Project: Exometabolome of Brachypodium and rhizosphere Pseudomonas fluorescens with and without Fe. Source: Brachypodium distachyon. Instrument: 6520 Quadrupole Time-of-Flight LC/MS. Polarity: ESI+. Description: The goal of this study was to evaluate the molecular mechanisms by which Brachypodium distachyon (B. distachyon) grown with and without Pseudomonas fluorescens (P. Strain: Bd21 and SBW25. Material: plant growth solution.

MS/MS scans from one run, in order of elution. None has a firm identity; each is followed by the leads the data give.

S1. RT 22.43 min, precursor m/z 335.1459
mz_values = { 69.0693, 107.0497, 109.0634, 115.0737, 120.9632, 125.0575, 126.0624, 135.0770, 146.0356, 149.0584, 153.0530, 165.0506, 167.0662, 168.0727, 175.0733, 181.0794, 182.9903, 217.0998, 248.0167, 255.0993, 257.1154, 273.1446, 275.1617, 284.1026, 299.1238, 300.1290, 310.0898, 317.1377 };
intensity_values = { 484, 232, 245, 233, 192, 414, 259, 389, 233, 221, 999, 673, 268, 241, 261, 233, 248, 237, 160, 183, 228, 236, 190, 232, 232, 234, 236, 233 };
ion = ["C5H9+", "", "C7H9O+", "C6H11O2+", "", "", "", "", "C9H6O2+•", "C9H9O2+", "C8H9O3+", "", "", "", "C11H11O2+", "", "", "C17H13+", "", "C16H15O3+ (loss of C2H8O3)", "C16H17O3+ (loss of C2H6O3)", "C17H21O3+ (loss of CH2O3)", "", "C17H16O4+•", "C18H19O4+ (loss of 2 H2O)", "", "", "C18H21O5+ (loss of H2O)"]
Ion C18H23O6+, likely [M+H]+ of C18H22O6; structure open.
Structure candidates for C18H22O6 [M+H]+, most likely first: 0.29 Combretastatin B-1, COc1ccc(CCc2cc(OC)c(OC)c(OC)c2)c(O)c1O; 0.03 COc1cc(CCc2cc(O)c(OC)c(O)c2)cc(OC)c1OC; 0.68 other

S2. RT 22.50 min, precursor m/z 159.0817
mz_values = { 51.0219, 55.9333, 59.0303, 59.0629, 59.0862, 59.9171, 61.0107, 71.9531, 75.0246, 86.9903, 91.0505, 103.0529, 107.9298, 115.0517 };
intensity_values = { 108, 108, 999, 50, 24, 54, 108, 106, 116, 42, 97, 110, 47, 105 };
No confident match or formula.

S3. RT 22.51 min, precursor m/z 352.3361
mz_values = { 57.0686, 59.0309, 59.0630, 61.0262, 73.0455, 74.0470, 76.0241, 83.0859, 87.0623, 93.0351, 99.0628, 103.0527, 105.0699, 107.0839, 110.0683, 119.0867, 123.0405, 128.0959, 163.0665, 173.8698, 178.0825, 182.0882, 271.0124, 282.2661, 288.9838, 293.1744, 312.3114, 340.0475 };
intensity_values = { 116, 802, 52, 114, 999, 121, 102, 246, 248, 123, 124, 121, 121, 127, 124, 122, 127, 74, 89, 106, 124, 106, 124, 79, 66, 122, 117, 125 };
By mass alone: 107.0839 C8H11+, 105.0699 C8H9+, 103.0527 C8H7+, 57.0686 C4H9+.

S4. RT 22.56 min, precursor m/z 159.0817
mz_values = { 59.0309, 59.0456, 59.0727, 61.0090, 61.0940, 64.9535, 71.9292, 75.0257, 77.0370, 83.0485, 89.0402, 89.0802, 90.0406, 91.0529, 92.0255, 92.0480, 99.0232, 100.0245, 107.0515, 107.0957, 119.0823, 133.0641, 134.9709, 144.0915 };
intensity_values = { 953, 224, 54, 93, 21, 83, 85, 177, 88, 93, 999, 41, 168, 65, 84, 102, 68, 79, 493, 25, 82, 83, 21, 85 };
Unassigned.

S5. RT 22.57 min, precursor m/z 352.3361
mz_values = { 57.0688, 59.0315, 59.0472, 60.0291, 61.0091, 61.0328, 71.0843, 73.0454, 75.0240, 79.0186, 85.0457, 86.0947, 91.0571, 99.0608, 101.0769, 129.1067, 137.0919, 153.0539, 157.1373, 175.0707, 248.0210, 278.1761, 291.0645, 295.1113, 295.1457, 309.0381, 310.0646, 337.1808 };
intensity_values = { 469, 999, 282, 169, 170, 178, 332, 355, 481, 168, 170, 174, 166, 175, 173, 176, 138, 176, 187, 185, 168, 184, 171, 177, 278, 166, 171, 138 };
By mass alone: 86.0947 C5H12N+, 71.0843 C5H11+, 57.0688 C4H9+.

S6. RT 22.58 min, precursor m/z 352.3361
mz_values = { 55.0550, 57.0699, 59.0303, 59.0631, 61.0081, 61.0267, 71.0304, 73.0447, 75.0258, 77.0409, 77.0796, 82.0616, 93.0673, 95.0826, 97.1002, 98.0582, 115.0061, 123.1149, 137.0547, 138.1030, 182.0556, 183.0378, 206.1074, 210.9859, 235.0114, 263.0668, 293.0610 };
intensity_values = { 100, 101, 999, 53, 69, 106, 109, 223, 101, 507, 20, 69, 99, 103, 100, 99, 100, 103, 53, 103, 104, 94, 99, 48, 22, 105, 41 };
By mass alone: 97.1002 C7H13+, 57.0699 C4H9+.

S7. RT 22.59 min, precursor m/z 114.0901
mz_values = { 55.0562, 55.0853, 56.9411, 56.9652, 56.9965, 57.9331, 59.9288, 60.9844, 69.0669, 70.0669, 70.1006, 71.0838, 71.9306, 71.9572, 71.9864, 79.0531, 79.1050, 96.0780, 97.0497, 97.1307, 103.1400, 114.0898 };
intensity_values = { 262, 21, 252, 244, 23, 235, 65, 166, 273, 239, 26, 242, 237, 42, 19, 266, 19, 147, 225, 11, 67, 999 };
Best ion formula, uncertain: C6H12NO+. Some main peaks are unassigned, so the spectrum may be mixed.

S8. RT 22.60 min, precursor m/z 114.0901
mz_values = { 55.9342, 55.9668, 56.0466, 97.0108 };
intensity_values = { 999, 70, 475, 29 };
Best ion formula, uncertain: C6H12NO+. Some main peaks are unassigned, so the spectrum may be mixed.

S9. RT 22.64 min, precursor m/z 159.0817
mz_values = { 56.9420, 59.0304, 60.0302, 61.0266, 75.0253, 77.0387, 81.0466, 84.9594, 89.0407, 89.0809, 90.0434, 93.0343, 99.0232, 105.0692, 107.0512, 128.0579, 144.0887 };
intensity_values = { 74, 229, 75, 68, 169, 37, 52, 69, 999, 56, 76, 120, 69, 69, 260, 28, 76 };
By mass alone: 105.0692 C8H9+. Ranked ion formulas (unconfirmed): C8H15OS+ 0.32.

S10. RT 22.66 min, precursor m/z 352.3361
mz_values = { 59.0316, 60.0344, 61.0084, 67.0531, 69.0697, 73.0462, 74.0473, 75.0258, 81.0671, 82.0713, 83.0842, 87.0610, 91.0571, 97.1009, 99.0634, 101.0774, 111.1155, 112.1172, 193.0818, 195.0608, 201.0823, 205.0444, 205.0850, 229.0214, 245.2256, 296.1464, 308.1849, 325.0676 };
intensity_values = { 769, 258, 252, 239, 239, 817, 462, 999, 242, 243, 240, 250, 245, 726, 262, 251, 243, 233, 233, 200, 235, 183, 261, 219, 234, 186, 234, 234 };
By mass alone: 111.1155 C8H15+, 97.1009 C7H13+, 83.0842 C6H11+, 69.0697 C5H9+, 67.0531 C5H7+.

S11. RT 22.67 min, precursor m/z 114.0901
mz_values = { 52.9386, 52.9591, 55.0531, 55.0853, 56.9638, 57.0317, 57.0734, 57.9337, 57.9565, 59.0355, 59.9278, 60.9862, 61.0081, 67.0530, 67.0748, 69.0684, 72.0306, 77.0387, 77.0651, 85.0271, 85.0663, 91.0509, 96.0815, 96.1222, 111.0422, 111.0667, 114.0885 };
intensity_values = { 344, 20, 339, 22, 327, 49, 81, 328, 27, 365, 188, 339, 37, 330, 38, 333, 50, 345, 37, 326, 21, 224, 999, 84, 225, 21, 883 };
Mass differences fit CH3NO to 69.0684. By mass alone: 69.0684 C5H9+, 67.0530 C5H7+, 55.0531 C4H7+.

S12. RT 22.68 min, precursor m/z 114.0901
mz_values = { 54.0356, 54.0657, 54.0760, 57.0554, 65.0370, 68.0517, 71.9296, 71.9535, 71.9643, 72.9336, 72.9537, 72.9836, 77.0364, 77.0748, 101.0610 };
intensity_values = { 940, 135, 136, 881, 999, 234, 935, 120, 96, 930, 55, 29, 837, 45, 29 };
Best ion formula, uncertain: C6H12NO+. Some main peaks are unassigned, so the spectrum may be mixed.

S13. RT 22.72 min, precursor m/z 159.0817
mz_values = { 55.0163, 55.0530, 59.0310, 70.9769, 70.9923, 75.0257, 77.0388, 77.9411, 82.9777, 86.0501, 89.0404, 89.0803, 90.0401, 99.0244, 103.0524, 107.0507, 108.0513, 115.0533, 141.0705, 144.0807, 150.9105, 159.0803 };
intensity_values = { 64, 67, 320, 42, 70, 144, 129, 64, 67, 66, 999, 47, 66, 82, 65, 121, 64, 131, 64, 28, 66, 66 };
By mass alone: 77.0388 C6H5+, 55.0530 C4H7+.

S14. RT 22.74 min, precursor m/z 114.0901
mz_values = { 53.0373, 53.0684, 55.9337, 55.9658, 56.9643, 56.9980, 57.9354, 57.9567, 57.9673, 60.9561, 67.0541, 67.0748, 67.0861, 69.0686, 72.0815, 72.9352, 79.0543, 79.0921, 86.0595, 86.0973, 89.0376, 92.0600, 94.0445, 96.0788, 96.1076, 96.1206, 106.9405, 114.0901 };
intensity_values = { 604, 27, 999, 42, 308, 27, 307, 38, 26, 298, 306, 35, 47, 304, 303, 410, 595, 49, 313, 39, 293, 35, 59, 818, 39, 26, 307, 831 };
Ion C6H12NO+, likely [M+H]+ of C6H11NO; structure open.

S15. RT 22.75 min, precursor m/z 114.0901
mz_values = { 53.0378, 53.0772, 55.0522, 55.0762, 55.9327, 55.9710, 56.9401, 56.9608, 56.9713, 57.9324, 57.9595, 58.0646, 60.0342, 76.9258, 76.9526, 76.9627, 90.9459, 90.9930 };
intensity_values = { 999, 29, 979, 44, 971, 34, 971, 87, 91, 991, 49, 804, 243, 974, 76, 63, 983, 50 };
Ion C6H12NO+, likely [M+H]+ of C6H11NO; structure open. Some main peaks are unassigned, so the spectrum may be mixed.

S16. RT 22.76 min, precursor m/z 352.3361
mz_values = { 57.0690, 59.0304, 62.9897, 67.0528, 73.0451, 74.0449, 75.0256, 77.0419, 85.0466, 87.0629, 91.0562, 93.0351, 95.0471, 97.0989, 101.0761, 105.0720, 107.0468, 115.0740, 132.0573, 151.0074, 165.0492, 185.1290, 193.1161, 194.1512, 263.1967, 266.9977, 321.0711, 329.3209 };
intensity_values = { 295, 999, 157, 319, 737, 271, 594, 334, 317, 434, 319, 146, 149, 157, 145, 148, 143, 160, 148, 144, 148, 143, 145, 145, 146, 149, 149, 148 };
By mass alone: 57.0690 C4H9+.

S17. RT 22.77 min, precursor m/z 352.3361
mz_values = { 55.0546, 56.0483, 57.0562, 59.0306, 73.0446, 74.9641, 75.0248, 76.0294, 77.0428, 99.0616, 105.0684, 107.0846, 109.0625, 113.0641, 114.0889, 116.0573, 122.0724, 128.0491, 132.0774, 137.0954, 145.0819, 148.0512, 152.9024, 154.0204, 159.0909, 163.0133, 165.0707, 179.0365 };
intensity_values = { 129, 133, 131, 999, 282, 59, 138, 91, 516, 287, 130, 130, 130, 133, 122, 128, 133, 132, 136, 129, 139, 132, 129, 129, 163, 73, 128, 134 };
By mass alone: 137.0954 C9H13O+, 128.0491 C9H6N+, 107.0846 C8H11+, 105.0684 C8H9+, 56.0483 C3H6N+, 55.0546 C4H7+.

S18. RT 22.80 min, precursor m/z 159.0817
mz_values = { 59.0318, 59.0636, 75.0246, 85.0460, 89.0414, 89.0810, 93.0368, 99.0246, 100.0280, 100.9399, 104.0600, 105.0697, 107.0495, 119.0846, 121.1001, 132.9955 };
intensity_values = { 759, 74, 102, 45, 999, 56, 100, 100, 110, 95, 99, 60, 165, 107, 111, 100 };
By mass alone: 105.0697 C8H9+.

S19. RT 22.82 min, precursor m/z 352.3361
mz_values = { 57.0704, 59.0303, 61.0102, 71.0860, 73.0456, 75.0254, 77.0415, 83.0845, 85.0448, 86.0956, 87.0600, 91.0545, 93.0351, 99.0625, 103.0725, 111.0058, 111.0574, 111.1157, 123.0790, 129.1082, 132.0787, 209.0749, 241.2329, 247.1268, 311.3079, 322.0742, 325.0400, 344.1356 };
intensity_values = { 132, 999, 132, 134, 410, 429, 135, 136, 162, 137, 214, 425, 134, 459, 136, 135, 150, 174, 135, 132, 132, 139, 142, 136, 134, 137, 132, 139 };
By mass alone: 111.1157 C8H15+, 91.0545 C7H7+, 86.0956 C5H12N+, 83.0845 C6H11+, 71.0860 C5H11+, 57.0704 C4H9+.
